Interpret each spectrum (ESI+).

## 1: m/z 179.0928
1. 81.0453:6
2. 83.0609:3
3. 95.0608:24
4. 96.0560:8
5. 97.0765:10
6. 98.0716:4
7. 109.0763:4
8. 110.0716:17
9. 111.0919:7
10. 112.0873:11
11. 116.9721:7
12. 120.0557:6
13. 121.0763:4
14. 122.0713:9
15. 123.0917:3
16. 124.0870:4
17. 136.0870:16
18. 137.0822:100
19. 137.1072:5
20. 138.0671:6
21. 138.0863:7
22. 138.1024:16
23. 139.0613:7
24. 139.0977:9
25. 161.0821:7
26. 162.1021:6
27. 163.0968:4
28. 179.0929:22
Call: Ion C8H11N4O+, likely [M+H]+ of C8H10N4O; structure open. Estimated probability 0.84. Retention time: 406 s.
Assigned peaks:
  179.0929: C8H11N4O+ precursor
  161.0821: C8H9N4+ loss of H2O
  139.0613: C5H7N4O+ loss of C3H4
  138.0671: C6H8N3O+ loss of C2H3N
  137.0822: C6H9N4+ loss of C2H2O
  136.0870: C7H10N3+ loss of HNCO
  122.0713: C6H8N3+ loss of C2H3NO
  120.0557: C6H6N3+ loss of C2H5NO
  112.0873: C5H10N3+ loss of C3HNO
  111.0919: C6H11N2+ loss of C2N2O
  110.0716: C5H8N3+ loss of C3H3NO
  109.0763: C6H9N2+ loss of C2H2N2O
  97.0765: C5H9N2+ loss of C3H2N2O
  96.0560: C4H6N3+ loss of C4H5NO
  95.0608: C5H7N2+ loss of C3H4N2O
  81.0453: C4H5N2+ loss of C4H6N2O

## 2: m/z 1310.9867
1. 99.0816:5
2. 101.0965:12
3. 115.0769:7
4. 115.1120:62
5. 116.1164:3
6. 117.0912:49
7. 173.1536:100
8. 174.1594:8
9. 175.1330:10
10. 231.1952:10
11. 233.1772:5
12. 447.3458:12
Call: Small ions: 117.0912 C6H13O2+, 115.1120 C7H15O+, 101.0965 C6H13O+. Retention time: 418 s.

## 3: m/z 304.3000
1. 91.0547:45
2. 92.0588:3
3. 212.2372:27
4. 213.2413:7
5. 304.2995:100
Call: [M]+ of C21H38N; probably Benzododecinium, CCCCCCCCCCCC[N+](C)(C)Cc1ccccc1 or a near isomer. Class: Benzene and substituted derivatives. This scan alone may not settle the call. Estimated probability 0.90. Retention time: 422 s.
Possible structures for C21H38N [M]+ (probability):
  Benzododecinium, CCCCCCCCCCCC[N+](C)(C)Cc1ccccc1 (90%)
  other (10%)
Assigned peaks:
  304.2995: C21H38N+ precursor
  212.2372: C14H30N+ loss of C7H8
  91.0547: C7H7+

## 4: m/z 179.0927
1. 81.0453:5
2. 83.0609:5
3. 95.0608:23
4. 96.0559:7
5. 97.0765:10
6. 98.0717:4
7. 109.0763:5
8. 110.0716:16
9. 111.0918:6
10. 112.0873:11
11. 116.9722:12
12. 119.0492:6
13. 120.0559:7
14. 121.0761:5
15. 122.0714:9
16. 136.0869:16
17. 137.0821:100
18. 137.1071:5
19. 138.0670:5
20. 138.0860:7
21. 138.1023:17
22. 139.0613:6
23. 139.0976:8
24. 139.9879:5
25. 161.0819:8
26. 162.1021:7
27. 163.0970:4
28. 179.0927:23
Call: Ion C8H11N4O+, likely [M+H]+ of C8H10N4O; structure open. Estimated probability 0.84. Retention time: 436 s.
Assigned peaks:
  179.0927: C8H11N4O+ precursor
  161.0819: C8H9N4+ loss of H2O
  139.0613: C5H7N4O+ loss of C3H4
  138.0670: C6H8N3O+ loss of C2H3N
  137.0821: C6H9N4+ loss of C2H2O
  136.0869: C7H10N3+ loss of HNCO
  122.0714: C6H8N3+ loss of C2H3NO
  121.0761: C7H9N2+ loss of CH2N2O
  120.0559: C6H6N3+ loss of C2H5NO
  112.0873: C5H10N3+ loss of C3HNO
  111.0918: C6H11N2+ loss of C2N2O
  110.0716: C5H8N3+ loss of C3H3NO
  109.0763: C6H9N2+ loss of C2H2N2O
  98.0717: C4H8N3+ loss of C4H3NO
  97.0765: C5H9N2+ loss of C3H2N2O
  96.0559: C4H6N3+ loss of C4H5NO
  95.0608: C5H7N2+ loss of C3H4N2O
  83.0609: C4H7N2+ loss of C4H4N2O
  81.0453: C4H5N2+ loss of C4H6N2O

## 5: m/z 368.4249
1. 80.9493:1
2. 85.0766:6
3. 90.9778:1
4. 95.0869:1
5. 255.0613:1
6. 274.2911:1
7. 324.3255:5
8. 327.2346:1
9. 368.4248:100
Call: Ion formula probably C25H54N+. This scan alone may not settle the call. Retention time: 443 s.

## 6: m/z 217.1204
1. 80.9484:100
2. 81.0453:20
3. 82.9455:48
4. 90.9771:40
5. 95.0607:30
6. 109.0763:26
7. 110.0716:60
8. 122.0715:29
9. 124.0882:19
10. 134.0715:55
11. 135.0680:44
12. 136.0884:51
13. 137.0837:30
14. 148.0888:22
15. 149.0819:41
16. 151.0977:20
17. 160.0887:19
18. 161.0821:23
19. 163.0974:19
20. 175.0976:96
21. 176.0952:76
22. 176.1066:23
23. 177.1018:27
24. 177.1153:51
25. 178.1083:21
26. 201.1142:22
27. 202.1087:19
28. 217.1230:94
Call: Small ions: 134.0715 C7H8N3+, 122.0715 C6H8N3+, 109.0763 C6H9N2+, 95.0607 C5H7N2+, 81.0453 C4H5N2+. Retention time: 455 s.

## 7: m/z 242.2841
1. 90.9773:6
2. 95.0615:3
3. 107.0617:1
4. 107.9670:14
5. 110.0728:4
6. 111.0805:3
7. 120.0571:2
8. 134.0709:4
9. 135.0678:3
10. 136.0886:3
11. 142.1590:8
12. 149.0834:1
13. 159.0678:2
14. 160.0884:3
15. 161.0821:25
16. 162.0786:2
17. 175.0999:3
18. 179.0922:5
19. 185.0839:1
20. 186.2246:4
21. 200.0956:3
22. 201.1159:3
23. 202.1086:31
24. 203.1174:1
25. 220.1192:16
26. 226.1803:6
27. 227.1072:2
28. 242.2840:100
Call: Ion formula probably C16H36N+. Retention time: 457 s.

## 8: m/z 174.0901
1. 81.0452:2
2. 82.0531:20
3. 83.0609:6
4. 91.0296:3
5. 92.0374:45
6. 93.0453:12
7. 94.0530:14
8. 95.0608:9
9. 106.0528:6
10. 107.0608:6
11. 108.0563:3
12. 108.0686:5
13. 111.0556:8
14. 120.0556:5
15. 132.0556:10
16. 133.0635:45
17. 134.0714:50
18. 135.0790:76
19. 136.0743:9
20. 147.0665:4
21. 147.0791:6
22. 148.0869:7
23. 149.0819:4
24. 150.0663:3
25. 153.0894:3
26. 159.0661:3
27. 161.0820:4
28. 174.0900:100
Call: Small ions: 134.0714 C7H8N3+, 132.0556 C7H6N3+, 120.0556 C6H6N3+, 107.0608 C6H7N2+. Retention time: 458 s.

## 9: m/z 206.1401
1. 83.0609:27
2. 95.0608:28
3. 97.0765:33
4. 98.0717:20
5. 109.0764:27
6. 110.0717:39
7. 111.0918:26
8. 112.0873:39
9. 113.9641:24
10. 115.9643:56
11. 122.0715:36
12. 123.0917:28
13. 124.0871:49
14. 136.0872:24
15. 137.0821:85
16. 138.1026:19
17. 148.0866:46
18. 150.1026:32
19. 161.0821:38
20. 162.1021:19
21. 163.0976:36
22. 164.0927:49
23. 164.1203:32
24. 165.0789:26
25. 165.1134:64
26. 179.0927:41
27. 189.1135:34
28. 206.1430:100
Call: Precursor loses NH3 to 189.1135, C3H6 to 164.0927, C2H7N to 161.0821. Small ions: 162.1021 C9H12N3+, 150.1026 C8H12N3+, 148.0866 C8H10N3+, 138.1026 C7H12N3+, 136.0872 C7H10N3+, 124.0871 C6H10N3+, 123.0917 C7H11N2+, 122.0715 C6H8N3+, 111.0918 C6H11N2+, 109.0764 C6H9N2+, 97.0765 C5H9N2+, 95.0608 C5H7N2+, 83.0609 C4H7N2+. Retention time: 459 s.

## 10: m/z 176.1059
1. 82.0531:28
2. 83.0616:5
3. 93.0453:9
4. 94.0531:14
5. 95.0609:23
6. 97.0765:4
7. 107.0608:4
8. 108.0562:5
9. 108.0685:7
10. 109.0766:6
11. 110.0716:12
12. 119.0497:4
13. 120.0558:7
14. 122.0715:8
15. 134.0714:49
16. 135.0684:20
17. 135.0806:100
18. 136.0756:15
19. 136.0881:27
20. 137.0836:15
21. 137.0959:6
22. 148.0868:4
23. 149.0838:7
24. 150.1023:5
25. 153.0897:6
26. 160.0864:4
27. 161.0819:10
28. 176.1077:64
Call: Ion formula probably C11H14NO+. This scan alone may not settle the call. Estimated probability 0.80. Retention time: 463 s.
Assigned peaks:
  176.1077: C11H14NO+ precursor
  137.0959: C9H13O+ loss of C2HN
  137.0836: C8H11NO+•
  136.0881: C9H12O+•
  136.0756: C8H10NO+ loss of C3H4
  135.0806: C9H11O+ loss of C2H3N
  135.0684: C8H9NO+•
  119.0497: C8H7O+ loss of C3H7N

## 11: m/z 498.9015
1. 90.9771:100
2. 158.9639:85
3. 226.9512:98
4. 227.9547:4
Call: Probably not a sample metabolite as such: salt cluster ion, C7H3O10F6Na6+. Estimated probability 0.96. Retention time: 465 s.

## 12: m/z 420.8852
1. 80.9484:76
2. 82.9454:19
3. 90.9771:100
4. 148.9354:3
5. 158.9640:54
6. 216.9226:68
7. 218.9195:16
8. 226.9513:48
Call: Reads as inorganic or metal-containing ion. Estimated probability 0.80. Retention time: 466 s.

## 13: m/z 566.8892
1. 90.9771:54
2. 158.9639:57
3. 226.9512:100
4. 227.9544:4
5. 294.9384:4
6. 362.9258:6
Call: Reads as inorganic or metal-containing ion. Estimated probability 0.80. Retention time: 466 s.

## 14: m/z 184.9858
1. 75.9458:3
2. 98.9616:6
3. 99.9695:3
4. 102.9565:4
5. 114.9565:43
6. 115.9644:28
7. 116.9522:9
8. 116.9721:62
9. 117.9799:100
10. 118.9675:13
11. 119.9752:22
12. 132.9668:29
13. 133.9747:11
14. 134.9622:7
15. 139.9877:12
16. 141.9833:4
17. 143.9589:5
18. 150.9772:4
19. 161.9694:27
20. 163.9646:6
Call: Reads as inorganic or metal-containing ion. Estimated probability 0.80. Retention time: 468 s.

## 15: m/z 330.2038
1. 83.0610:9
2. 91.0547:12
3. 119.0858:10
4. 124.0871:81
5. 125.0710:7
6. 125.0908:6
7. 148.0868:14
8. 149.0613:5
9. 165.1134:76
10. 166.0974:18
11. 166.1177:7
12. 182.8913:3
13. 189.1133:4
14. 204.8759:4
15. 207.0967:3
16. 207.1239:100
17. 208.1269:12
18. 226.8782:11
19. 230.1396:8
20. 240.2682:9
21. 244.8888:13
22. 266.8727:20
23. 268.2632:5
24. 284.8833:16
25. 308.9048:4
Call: Small ions: 166.0974 C8H12N3O+, 124.0871 C6H10N3+, 119.0858 C9H11+, 91.0547 C7H7+, 83.0610 C4H7N2+. Ranked ion formulas (unconfirmed): C16H24N7O+ (62% of fragment height). Retention time: 468 s.

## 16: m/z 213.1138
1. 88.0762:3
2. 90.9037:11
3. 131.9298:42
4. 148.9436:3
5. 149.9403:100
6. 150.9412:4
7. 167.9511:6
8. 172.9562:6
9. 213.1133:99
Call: Reads as inorganic or metal-containing ion. Estimated probability 0.80. Retention time: 469 s.

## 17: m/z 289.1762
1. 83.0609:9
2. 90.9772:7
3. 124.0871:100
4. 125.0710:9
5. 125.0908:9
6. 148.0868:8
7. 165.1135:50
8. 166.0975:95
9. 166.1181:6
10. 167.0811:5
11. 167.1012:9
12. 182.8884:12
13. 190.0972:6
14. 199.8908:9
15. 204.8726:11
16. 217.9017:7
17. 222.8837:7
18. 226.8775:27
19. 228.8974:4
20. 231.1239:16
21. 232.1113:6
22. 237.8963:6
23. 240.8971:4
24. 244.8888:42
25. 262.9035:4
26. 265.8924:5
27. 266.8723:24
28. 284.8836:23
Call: Small ions: 166.0975 C8H12N3O+, 148.0868 C8H10N3+, 124.0871 C6H10N3+, 83.0609 C4H7N2+. Retention time: 469 s.

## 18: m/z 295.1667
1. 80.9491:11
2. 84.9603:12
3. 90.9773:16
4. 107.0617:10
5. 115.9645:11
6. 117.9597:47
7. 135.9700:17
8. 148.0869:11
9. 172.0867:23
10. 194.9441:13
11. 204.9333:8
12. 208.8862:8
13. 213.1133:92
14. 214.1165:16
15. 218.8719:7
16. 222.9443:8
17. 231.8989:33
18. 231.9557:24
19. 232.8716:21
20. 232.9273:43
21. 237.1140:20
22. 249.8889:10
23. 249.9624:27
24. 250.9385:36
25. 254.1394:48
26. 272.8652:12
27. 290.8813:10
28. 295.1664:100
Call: Ion formula probably C16H19N6+. Some main peaks are unassigned, so the spectrum may be mixed. Retention time: 469 s.

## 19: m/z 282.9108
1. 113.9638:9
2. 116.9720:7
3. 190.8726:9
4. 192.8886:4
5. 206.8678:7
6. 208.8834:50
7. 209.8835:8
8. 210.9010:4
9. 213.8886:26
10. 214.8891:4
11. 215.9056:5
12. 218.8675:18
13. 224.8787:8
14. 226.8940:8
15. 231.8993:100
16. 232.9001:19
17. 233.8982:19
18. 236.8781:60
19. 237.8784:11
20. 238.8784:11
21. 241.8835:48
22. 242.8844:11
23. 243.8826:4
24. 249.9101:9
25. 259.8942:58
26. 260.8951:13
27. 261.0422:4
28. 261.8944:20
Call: Reads as inorganic or metal-containing ion. Estimated probability 0.80. Retention time: 470 s.

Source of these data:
Source given for the study: environmental samples
Mass spectrometer: Q-Exactive
Preparation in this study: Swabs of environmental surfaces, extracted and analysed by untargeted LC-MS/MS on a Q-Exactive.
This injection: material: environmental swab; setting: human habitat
Data set: MS Human Habitat Group 2
